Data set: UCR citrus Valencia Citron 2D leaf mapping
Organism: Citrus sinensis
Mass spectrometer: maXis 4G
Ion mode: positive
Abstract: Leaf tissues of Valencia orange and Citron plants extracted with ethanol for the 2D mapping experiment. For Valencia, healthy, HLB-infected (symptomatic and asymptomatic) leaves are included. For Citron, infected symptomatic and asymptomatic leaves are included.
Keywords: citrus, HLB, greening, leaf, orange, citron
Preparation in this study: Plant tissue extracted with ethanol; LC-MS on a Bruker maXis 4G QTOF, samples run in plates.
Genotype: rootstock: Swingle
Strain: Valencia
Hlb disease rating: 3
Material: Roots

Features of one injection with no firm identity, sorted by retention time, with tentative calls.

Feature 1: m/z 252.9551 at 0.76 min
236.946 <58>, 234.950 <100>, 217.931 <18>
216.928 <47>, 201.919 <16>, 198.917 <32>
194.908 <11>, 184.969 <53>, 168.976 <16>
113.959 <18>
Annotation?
Reads as inorganic or metal-containing ion. A better scan would help confirm this. Confidence 0.78.

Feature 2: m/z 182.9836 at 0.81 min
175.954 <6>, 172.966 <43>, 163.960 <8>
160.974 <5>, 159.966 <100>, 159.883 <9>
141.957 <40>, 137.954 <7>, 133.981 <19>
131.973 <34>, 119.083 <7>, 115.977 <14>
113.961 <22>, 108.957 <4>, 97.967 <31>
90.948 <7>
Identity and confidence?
Reads as inorganic or metal-containing ion. Confidence 0.80.

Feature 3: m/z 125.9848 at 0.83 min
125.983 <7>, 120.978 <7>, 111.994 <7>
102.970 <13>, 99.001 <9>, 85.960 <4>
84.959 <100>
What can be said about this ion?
Likely calcium adduct ion: CaC3H4NO2+. Confidence 0.89.

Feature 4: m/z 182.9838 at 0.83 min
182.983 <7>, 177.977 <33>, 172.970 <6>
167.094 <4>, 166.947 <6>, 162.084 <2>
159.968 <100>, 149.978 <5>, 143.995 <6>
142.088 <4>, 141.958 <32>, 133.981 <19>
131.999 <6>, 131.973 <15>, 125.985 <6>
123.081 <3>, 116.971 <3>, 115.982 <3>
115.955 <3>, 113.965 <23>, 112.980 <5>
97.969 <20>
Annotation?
Reads as inorganic or metal-containing ion. Confidence 0.80.

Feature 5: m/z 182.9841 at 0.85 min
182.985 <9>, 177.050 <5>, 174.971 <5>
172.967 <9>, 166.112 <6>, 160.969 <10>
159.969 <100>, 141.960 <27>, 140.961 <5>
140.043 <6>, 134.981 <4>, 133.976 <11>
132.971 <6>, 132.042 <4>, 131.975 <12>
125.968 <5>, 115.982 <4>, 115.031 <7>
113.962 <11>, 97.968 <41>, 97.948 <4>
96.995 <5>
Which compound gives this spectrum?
Reads as inorganic or metal-containing ion. Confidence 0.80.

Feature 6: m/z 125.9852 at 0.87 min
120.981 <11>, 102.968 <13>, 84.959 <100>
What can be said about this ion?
Likely calcium adduct ion: CaC3H4NO2+. Confidence 0.89.

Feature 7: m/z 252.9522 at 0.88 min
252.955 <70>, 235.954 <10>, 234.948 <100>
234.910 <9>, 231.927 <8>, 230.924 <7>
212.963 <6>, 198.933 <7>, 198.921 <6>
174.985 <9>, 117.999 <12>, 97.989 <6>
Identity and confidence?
Reads as inorganic or metal-containing ion. Confidence 0.80.

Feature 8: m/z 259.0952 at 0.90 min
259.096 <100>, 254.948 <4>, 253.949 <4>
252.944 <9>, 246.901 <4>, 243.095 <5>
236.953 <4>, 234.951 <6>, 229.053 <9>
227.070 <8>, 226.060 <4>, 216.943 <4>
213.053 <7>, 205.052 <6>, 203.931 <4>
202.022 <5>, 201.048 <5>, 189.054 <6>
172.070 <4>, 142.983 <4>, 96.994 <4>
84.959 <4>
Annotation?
The ion is C15H15O4+. A better scan would help confirm this.

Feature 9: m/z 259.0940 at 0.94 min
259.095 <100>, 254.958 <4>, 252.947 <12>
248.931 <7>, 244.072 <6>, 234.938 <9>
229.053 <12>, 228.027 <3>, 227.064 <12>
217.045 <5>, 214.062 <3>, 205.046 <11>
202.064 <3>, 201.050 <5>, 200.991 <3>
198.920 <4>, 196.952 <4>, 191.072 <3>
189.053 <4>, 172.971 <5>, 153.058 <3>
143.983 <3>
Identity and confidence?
The ion is C15H15O4+. A better scan would help confirm this.

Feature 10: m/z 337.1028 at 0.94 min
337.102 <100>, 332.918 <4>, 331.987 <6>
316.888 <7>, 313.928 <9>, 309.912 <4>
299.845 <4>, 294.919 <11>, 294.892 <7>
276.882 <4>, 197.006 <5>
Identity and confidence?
Tentative composition C18H18NaO5+. Another ion of the same compound would help confirm this.

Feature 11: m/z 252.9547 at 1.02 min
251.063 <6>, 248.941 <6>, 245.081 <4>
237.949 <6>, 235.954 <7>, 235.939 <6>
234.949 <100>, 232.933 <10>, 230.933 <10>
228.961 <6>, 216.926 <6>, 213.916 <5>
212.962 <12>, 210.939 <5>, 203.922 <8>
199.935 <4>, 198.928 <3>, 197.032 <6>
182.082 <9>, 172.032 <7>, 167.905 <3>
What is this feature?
Reads as inorganic or metal-containing ion. A better scan would help confirm this. Confidence 0.78.

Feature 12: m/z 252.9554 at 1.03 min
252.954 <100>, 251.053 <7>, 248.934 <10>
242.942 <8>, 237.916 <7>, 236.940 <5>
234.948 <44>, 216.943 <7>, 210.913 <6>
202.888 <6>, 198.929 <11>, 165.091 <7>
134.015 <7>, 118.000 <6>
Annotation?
Reads as inorganic or metal-containing ion. A better scan would help confirm this. Confidence 0.75.

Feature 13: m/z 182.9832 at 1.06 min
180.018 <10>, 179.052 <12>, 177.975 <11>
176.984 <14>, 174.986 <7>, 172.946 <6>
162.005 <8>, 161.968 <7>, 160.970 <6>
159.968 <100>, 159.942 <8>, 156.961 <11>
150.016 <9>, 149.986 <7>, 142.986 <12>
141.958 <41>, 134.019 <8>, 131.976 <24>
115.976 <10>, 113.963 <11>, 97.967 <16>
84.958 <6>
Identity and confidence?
Reads as inorganic or metal-containing ion. A better scan would help confirm this. Confidence 0.67.

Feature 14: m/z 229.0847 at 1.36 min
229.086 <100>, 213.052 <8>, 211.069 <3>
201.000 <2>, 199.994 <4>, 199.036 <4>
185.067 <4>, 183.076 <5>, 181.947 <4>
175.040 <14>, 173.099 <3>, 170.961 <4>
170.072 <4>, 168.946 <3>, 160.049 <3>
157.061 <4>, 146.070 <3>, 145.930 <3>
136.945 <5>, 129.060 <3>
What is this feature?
The ion is C14H13O3+. A better scan would help confirm this.

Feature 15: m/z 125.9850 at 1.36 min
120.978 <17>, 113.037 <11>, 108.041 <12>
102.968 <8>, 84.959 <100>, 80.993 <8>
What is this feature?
Likely calcium adduct ion: CaC3H4NO2+. Confidence 0.89.

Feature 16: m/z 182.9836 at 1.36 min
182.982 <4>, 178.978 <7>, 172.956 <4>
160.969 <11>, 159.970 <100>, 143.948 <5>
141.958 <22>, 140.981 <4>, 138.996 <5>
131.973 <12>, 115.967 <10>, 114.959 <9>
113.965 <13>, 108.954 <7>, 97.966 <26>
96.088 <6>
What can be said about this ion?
Reads as inorganic or metal-containing ion. Confidence 0.80.

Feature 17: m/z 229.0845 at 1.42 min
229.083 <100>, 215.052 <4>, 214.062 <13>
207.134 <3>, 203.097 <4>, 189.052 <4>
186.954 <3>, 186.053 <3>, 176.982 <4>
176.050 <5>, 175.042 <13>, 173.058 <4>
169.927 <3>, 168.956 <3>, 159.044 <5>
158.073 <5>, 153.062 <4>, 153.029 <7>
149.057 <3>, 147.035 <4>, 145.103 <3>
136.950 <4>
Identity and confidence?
The ion is C14H13O3+. A better scan would help confirm this.

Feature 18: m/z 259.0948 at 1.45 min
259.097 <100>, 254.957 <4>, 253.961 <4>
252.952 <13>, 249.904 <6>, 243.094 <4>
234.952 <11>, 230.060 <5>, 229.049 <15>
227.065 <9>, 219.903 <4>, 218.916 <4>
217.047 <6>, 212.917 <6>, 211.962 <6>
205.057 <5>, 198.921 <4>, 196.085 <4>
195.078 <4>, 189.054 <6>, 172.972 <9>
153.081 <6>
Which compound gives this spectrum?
The ion is C15H15O4+. A better scan would help confirm this.

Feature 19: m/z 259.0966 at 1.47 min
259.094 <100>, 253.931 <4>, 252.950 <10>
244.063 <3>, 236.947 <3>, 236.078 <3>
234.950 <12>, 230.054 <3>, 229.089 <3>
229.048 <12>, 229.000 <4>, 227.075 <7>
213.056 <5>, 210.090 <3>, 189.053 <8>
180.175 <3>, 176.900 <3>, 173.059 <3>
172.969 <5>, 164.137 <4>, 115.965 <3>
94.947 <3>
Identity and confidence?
Tentative composition C15H15O4+.

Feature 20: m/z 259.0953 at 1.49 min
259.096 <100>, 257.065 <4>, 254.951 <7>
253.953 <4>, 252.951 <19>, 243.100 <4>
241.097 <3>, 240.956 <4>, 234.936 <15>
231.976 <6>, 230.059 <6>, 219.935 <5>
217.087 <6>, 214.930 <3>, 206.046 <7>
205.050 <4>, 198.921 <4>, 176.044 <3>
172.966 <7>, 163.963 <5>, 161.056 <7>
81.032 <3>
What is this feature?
The ion is C15H15O4+. A better scan would help confirm this.

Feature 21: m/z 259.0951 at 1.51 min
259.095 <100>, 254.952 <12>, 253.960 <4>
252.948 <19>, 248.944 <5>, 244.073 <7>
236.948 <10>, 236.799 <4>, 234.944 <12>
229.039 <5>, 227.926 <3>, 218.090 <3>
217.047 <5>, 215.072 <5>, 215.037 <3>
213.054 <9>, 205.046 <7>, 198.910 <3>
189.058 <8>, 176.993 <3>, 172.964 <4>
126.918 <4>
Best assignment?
The ion is C15H15O4+. A better scan would help confirm this.

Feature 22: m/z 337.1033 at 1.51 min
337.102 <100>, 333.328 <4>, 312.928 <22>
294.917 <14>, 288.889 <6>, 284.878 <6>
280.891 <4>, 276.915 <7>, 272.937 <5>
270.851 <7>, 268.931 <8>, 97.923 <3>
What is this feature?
Tentative composition C18H18NaO5+. Another ion of the same compound would help confirm this.
